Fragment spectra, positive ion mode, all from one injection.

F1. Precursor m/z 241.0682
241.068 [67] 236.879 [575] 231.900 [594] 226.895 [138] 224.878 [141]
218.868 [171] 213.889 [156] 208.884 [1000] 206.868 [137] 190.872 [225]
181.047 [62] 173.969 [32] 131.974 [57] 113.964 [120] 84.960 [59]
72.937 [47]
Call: Composition C9H14NaO6+; not identified further. Much of the strong signal is not assigned to this ion. Retention 901 s.

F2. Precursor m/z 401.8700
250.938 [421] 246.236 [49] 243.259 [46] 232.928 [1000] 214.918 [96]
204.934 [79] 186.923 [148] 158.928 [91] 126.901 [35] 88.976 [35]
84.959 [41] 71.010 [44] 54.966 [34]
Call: Likely inorganic or metal-containing ion. Confidence 0.80. Retention 908 s.

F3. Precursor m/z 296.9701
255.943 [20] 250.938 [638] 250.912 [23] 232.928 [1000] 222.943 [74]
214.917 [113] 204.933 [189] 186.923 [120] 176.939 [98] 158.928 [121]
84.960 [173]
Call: Likely inorganic or metal-containing ion. Confidence 0.80. Retention 908 s.

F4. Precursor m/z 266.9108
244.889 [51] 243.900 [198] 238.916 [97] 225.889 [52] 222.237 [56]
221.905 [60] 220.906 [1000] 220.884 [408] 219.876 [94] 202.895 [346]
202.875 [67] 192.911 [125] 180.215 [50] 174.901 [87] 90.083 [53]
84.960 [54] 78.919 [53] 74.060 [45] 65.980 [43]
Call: Precursor loses CH2O2 to 220.906, CH2O2 + H2O to 202.895, C2H2O3 to 192.911. Retention 911 s.

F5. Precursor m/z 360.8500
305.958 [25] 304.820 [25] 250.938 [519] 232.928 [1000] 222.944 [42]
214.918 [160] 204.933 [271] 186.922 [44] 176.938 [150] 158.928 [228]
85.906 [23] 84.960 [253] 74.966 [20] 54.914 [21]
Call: Likely inorganic or metal-containing ion. Confidence 0.80. Retention 911 s.

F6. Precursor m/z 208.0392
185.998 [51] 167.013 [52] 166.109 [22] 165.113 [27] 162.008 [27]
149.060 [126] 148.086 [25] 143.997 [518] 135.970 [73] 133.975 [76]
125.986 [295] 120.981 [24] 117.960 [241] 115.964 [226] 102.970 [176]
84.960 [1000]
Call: Reads as calcium adduct ion (CaC7H10N3O2+). Confidence 0.80. Retention 911 s.

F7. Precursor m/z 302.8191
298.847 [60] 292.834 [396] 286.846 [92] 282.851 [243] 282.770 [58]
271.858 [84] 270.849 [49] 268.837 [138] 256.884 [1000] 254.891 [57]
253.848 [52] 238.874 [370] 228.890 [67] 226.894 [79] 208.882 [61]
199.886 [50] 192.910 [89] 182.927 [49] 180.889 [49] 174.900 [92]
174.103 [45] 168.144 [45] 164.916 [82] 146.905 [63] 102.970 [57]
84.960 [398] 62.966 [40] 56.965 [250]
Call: Likely inorganic or metal-containing ion. Confidence 0.80. Retention 916 s.

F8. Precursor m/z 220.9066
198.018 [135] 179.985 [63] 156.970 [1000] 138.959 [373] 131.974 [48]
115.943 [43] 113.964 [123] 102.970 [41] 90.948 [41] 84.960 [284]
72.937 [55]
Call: Likely inorganic or metal-containing ion. Confidence 0.80. Retention 916 s.

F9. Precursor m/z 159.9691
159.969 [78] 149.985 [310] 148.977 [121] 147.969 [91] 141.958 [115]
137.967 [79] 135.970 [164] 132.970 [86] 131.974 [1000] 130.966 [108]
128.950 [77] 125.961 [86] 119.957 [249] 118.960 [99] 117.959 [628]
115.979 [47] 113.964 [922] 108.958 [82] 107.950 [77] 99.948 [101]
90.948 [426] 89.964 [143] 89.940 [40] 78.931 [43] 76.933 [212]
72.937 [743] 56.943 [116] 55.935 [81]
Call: Likely inorganic or metal-containing ion. Confidence 0.80. Retention 917 s.

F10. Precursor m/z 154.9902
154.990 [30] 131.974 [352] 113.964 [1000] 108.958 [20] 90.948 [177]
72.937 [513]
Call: Likely inorganic or metal-containing ion. Confidence 0.80. Retention 920 s.

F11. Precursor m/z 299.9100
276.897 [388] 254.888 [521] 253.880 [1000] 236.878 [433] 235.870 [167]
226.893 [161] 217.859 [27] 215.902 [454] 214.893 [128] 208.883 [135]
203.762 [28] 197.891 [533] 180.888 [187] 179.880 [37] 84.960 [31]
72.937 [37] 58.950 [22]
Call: Likely inorganic or metal-containing ion. Confidence 0.80. Retention 922 s.

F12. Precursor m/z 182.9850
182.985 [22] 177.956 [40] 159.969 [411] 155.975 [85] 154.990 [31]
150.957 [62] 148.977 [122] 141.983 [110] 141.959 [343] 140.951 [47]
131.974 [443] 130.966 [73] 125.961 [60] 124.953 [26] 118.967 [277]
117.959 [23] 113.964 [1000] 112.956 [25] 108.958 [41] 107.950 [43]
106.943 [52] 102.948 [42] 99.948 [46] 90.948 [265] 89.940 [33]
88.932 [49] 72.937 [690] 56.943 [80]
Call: Likely inorganic or metal-containing ion. Confidence 0.80. Retention 922 s.

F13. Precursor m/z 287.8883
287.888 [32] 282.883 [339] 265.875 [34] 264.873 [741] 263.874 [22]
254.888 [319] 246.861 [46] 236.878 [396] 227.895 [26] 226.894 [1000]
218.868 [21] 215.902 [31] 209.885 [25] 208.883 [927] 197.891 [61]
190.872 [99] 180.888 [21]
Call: Likely inorganic or metal-containing ion. Confidence 0.80. Retention 923 s.

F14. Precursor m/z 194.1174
194.117 [1000][precursor] 170.973 [15] 148.977 [195] 141.970 [20] 136.048 [25]
135.044 [583][C8H7O2+ (C3H9N lost)] 130.989 [23] 130.967 [98] 129.979 [76] 112.978 [24]
112.967 [37] 111.968 [153] 107.049 [21] 72.938 [12] 71.952 [43]
71.929 [16] 70.942 [24] 58.066 [188][C3H8N+ (C8H8O2 lost)]
Call: Likely formula C11H16NO2 ([M]+, ion C11H16NO2+). Confidence 0.74. Retention 924 s.
Candidates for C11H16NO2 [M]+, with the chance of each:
- 0.35 (4-carboxyphenyl)methyl-trimethylazanium, C[N+](C)(C)Cc1ccc(C(=O)O)cc1
- 0.65 not listed

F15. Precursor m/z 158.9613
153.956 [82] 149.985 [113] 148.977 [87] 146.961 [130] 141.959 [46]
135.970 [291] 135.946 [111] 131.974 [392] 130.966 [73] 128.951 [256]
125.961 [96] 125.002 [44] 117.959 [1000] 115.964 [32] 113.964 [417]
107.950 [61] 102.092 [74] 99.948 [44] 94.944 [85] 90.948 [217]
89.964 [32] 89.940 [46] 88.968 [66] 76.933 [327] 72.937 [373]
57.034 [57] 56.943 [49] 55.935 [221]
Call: Likely inorganic or metal-containing ion. Confidence 0.80. Retention 924 s.

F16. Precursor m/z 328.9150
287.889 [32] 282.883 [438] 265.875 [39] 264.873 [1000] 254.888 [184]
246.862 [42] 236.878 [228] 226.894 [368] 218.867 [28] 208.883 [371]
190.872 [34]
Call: Likely inorganic or metal-containing ion. Confidence 0.80. Retention 924 s.

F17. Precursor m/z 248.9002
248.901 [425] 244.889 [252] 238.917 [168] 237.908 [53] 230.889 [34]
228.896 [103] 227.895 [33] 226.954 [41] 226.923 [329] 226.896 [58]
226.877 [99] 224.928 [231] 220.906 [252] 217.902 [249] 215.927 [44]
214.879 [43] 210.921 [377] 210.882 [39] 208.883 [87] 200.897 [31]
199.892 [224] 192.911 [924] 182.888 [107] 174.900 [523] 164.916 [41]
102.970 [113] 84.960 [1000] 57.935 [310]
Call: Likely inorganic or metal-containing ion. Confidence 0.80. Retention 925 s.

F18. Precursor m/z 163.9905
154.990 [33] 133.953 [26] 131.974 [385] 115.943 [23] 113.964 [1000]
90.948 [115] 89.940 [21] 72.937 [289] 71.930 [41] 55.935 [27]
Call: Likely inorganic or metal-containing ion. Confidence 0.80. Retention 925 s.

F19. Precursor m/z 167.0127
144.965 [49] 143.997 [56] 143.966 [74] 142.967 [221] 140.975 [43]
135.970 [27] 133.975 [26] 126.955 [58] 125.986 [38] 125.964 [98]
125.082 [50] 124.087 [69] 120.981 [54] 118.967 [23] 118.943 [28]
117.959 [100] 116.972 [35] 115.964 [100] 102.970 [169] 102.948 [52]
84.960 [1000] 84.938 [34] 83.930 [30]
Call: Likely inorganic or metal-containing ion. Confidence 0.80. Retention 926 s.

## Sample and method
MS platform: Q Exactive
Run details: run type: blank
Dataset: ABX 3D Mouse Plates 22-28
MassIVE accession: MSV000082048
